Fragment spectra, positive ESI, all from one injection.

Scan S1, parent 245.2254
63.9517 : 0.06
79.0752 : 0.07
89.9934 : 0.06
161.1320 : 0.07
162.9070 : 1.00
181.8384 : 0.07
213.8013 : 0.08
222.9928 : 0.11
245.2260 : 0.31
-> Ion formula C18H29+; adduct and structure open. A better scan would help confirm this. Retention time: 502 s.

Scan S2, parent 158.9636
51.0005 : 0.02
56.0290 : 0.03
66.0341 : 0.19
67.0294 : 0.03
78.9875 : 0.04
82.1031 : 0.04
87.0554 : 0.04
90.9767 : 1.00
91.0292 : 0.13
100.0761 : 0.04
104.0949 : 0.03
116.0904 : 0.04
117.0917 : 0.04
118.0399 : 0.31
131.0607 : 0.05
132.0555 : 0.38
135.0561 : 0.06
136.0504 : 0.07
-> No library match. No confident formula. Retention time: 539 s.

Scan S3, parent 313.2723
55.0545 : 0.16 C4H7+
57.0702 : 0.53 C4H9+
69.0700 : 0.92 C5H9+
71.0855 : 0.13 C5H11+
81.0699 : 0.61 C6H9+
83.0854 : 0.95 C6H11+
93.0700 : 0.18 C7H9+
95.0855 : 0.65 C7H11+
97.1010 : 0.88 C7H13+
107.0856 : 0.13 C8H11+
109.1011 : 0.49 C8H13+
111.1169 : 0.43 C8H15+
121.1010 : 0.25 C9H13+
123.1169 : 0.44 C9H15+
133.1014 : 0.24 C10H13+
135.1168 : 0.22 C10H15+
147.1171 : 0.14 C11H15+
149.1326 : 0.23 C11H17+
151.1480 : 0.18 C11H19+
161.1319 : 0.23 C12H17+
163.1479 : 0.23 C12H19+
175.1484 : 0.45
184.8886 : 0.55
189.1632 : 0.22
217.0497 : 0.25
245.2263 : 1.00 C18H29+
263.2369 : 0.48 C18H31O+
300.6892 : 0.12
-> Likely the lipid FA 18:1;O methyl ester (C19H36O3, [M+H]+). Retention time: 499 s.

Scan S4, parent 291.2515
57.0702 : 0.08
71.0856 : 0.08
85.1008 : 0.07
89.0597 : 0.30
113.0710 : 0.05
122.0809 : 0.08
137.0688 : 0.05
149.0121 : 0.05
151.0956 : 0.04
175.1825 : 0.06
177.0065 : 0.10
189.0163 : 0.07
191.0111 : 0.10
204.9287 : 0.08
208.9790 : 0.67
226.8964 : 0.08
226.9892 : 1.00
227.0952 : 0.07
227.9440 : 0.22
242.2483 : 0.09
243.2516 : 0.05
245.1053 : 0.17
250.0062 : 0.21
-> Tentative composition C16H35O4+. This spectrum alone may not be enough to confirm it. Much of the strong signal is not assigned to this ion. Retention time: 438 s.

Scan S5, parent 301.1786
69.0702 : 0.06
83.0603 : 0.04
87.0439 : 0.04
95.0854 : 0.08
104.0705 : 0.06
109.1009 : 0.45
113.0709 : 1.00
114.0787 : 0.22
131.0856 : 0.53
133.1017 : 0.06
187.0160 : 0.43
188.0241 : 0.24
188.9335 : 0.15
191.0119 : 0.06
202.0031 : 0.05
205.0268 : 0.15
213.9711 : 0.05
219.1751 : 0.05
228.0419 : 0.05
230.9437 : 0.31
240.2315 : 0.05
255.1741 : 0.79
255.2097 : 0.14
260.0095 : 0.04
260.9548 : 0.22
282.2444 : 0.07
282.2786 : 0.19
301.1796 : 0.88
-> Likely formula C19H24O3 ([M+H]+, ion C19H25O3+). Much of the strong signal is not assigned to this ion. Retention time: 372 s.

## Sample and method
Organism or sample type: Nasua nasua
Mass spectrometer: Q Exactive
Extract: 50% methanol
Material: feces
Method: LC-MS/MS, Q Exactive, DDA
Study: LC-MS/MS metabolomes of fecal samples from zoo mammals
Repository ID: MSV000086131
